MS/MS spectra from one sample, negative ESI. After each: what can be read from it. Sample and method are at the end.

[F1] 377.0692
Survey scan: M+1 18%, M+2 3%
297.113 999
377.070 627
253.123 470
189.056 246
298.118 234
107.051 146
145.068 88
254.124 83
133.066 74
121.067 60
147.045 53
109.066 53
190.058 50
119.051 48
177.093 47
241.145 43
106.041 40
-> Mass differences fit SO3 to 297.113. Ion formula probably C18H17O7S-. This spectrum alone may not be enough to confirm it. It comes off at 368 s. Energy setting: 15.
Possible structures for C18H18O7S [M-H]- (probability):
0.13 Enterolactone 3''-sulfate, O=C1OCC(Cc2cccc(OS(=O)(=O)O)c2)C1Cc1cccc(O)c1
0.07 Enterolactone 3'-sulfate, O=C1OCC(Cc2cccc(O)c2)C1Cc1cccc(OS(=O)(=O)O)c1
0.80 something else

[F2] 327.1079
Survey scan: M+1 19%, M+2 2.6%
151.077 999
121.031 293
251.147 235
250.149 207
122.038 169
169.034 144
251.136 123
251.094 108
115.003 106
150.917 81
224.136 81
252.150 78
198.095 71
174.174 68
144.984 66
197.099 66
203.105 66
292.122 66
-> Mass differences fit C6H8O6 to 151.077. Peaks explained: 251.094 C13H15O5-, 197.099 C14H13O-, 151.077 C9H11O2-, 121.031 C7H5O2-, 115.003 C4H3O4-. Ion formula probably C15H19O8-. It comes off at 348 s. Energy setting: 15.

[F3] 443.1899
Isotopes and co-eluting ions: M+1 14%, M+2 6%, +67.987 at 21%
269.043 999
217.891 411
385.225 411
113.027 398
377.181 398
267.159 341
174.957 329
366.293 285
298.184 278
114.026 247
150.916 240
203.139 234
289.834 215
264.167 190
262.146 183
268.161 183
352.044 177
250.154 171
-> Mass differences fit C6H8O6 to 267.159. It comes off at 326 s. Energy setting: 15.

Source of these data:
Instrument: Waters SYNAPT G2-S
